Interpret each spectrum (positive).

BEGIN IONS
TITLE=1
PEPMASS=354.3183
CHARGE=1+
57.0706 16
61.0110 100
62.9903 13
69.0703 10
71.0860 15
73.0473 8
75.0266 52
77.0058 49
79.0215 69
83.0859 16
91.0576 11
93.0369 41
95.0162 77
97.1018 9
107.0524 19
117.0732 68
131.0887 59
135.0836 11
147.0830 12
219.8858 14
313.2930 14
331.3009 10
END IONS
Fragments with one fitting formula: 97.1018 C7H13+, 83.0859 C6H11+, 71.0860 C5H11+, 69.0703 C5H9+. Formula: undetermined. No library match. RT 12.7 min.

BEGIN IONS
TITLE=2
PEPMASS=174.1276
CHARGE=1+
57.0341 5
80.9163 2
88.0222 2
114.0551 3
118.0652 8 C8H8N+ (C4H8 lost)
132.0651 4
132.0807 28 C9H10N+ (C3H6 lost)
144.0806 4 C10H10N+ (C2H6 lost)
145.0887 6 C10H11N+•
146.0804 6
146.0957 3
158.0960 2 C11H12N+ (CH4 lost)
159.1038 6 C11H13N+•
169.0346 4
174.1276 100 C12H16N+ (precursor)
END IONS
[M+H]+ of C12H15N, probably 2,2,4-Trimethyl-1,2-dihydroquinoline, CC1=CC(C)(C)Nc2ccccc21. Confidence 0.81. RT 12.7 min.
Possible structures for C12H15N [M+H]+ (probability): 2,2,4-Trimethyl-1,2-dihydroquinoline, CC1=CC(C)(C)Nc2ccccc21: 0.81; none of these: 0.19

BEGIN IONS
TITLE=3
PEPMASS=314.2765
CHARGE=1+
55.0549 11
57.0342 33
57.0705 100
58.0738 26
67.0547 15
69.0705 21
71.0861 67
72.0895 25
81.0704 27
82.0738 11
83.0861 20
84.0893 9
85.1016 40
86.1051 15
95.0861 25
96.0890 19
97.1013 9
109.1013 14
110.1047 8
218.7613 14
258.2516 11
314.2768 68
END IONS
Probably MG 16:0, C19H38O4, as [M+H-H2O]+. What was isolated is the M+1 isotope of that ion. Confidence 0.74. RT 12.8 min.

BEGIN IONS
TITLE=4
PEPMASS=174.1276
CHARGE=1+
57.0342 6
88.0224 2
100.1105 2
102.8839 2
106.0657 2 C7H8N+ (C5H8 lost)
114.0556 3
118.0649 5 C8H8N+ (C4H8 lost)
118.9675 2
132.0659 6
132.0807 26 C9H10N+ (C3H6 lost)
145.0884 4 C10H11N+•
146.0799 6
146.0970 2 C10H12N+ (C2H4 lost)
159.1043 6 C11H13N+•
169.0345 4
174.1277 100 C12H16N+ (precursor)
END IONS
[M+H]+ of C12H15N, probably 2,2,4-Trimethyl-1,2-dihydroquinoline, CC1=CC(C)(C)Nc2ccccc21. Confidence 0.80. RT 12.8 min.
Possible structures for C12H15N [M+H]+ (probability): 2,2,4-Trimethyl-1,2-dihydroquinoline, CC1=CC(C)(C)Nc2ccccc21: 0.80; none of these: 0.20

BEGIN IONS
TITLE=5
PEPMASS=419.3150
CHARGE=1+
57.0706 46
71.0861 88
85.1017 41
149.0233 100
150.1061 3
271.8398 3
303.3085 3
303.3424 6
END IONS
Fragments with one fitting formula: 149.0233 C8H5O3+, 85.1017 C6H13+, 71.0861 C5H11+. Possible markers: 149.0233 (phthalate). Formula: undetermined. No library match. RT 12.8 min.

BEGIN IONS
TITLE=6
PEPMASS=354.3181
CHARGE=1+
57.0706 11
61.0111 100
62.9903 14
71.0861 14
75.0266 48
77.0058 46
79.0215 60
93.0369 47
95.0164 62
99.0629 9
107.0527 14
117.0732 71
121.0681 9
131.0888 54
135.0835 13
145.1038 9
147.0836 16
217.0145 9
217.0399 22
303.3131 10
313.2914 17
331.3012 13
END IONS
Fragments with one fitting formula: 71.0861 C5H11+. Formula: undetermined. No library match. RT 12.9 min.

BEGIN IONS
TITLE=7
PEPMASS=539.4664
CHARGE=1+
55.0549 36 C4H7+
57.0705 100 C4H9+
67.0548 48 C5H7+
69.0705 88 C5H9+
71.0861 82 C5H11+
81.0703 71 C6H9+
83.0861 79 C6H11+
85.1016 52 C6H13+
93.0702 26 C7H9+
95.0859 94 C7H11+
97.1015 45 C7H13+
107.0857 19 C8H11+
109.1014 71 C8H13+
111.1172 19 C8H15+
121.1014 42 C9H13+
123.1173 26 C9H15+
135.1166 39 C10H15+
191.1794 35 C14H23+
209.1897 21 C14H25O+
239.2364 19
283.2264 66
313.2728 71
END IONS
Ion C33H63O5+, likely [M+H]+ of C33H62O5; structure open. Confidence 0.92. RT 12.9 min.

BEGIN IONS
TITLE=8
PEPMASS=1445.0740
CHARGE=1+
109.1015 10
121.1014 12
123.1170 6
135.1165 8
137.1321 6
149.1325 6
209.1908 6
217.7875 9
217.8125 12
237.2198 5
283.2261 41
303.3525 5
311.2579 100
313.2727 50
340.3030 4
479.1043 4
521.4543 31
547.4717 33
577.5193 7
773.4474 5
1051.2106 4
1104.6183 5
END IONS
Fragments with one fitting formula: 149.1325 C11H17+, 123.1170 C9H15+, 121.1014 C9H13+, 109.1015 C8H13+. Formula: undetermined. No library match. RT 13.0 min.

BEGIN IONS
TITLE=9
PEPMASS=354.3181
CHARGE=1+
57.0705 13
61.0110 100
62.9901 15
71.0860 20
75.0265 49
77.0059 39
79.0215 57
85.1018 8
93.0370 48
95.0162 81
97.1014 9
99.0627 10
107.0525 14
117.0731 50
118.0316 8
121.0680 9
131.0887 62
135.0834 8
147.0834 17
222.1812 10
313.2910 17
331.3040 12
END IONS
Fragments with one fitting formula: 97.1014 C7H13+, 85.1018 C6H13+, 71.0860 C5H11+, 57.0705 C4H9+. Formula: undetermined. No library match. RT 13.0 min.

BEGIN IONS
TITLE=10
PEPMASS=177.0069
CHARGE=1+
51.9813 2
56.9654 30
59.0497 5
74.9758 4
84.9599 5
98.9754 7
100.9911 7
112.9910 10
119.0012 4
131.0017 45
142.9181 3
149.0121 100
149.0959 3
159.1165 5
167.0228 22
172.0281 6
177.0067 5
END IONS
Reads as calcium adduct ion (CaC4H9O5+). Confidence 0.97. RT 13.0 min.

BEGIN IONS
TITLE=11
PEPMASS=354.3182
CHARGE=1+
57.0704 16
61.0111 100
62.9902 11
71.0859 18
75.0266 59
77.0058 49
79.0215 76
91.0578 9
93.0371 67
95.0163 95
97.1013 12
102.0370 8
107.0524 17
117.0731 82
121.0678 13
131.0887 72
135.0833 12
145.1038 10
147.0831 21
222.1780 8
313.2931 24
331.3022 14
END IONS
Fragments with one fitting formula: 97.1013 C7H13+, 71.0859 C5H11+, 57.0704 C4H9+. Formula: undetermined. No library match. RT 13.1 min.

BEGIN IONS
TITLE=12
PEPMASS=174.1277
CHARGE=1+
57.0340 6
114.0548 2
118.0653 6 C8H8N+ (C4H8 lost)
132.0808 24 C9H10N+ (C3H6 lost)
144.0805 3 C10H10N+ (C2H6 lost)
145.0886 5 C10H11N+•
146.0812 4
146.0966 3 C10H12N+ (C2H4 lost)
158.0968 3 C11H12N+ (CH4 lost)
159.1046 9 C11H13N+•
169.0353 4
174.1277 100 C12H16N+ (precursor)
END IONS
Likely 2,2,4-Trimethyl-1,2-dihydroquinoline, CC1=CC(C)(C)Nc2ccccc21 or a close isomer (C12H15N, [M+H]+). Confidence 0.74. RT 13.1 min.
Possible structures for C12H15N [M+H]+ (probability): 2,2,4-Trimethyl-1,2-dihydroquinoline, CC1=CC(C)(C)Nc2ccccc21: 0.38; none of these: 0.62

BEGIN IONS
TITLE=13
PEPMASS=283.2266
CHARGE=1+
55.0549 43 C4H7+
57.0341 37 C3H5O+
57.0704 20 C4H9+
67.0548 28 C5H7+
69.0704 95 C5H9+
79.0545 10 C6H7+
81.0703 43 C6H9+
83.0861 57 C6H11+
89.0602 12
93.0702 23 C7H9+
95.0858 44 C7H11+
97.0654 16 C6H9O+
97.1015 32 C7H13+
107.0854 19 C8H11+
109.1017 34 C8H13+
121.1014 29 C9H13+
135.1166 29 C10H15+
149.1323 13 C11H17+
239.9824 10
266.9988 20
268.9777 100
283.2263 53 C17H31O3+ (precursor)
END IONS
Ion formula C17H31O3+; adduct and structure open. Likely class: Glycerolipids. Confidence 1.00. RT 13.1 min.

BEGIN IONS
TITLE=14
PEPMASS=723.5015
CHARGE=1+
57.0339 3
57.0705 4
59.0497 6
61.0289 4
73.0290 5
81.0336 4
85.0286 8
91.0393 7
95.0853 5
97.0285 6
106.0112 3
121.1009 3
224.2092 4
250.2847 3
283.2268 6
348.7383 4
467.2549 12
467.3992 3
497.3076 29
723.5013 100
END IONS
Fragments with one fitting formula: 97.0285 C5H5O2+, 95.0853 C7H11+, 91.0393 C3H7O3+, 85.0286 C4H5O2+, 81.0336 C5H5O+, 73.0290 C3H5O2+, 61.0289 C2H5O2+, 59.0497 C3H7O+, 57.0705 C4H9+, 57.0339 C3H5O+. Formula: undetermined. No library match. RT 13.2 min.

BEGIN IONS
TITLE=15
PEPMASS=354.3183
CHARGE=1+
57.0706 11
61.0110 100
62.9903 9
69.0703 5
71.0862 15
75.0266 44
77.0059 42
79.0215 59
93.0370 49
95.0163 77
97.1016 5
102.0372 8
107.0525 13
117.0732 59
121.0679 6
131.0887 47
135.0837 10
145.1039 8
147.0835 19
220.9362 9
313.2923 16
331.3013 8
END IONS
Fragments with one fitting formula: 97.1016 C7H13+, 71.0862 C5H11+, 69.0703 C5H9+. Formula: undetermined. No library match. RT 13.2 min.

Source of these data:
Mass spectrometer: Q Exactive HF
Preparation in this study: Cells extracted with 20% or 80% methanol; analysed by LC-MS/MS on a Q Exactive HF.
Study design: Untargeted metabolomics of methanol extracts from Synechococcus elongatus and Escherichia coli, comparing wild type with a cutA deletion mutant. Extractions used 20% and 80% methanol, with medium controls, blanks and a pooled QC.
Run type: medium control
Extract: 80% methanol
Medium: BG11
Project: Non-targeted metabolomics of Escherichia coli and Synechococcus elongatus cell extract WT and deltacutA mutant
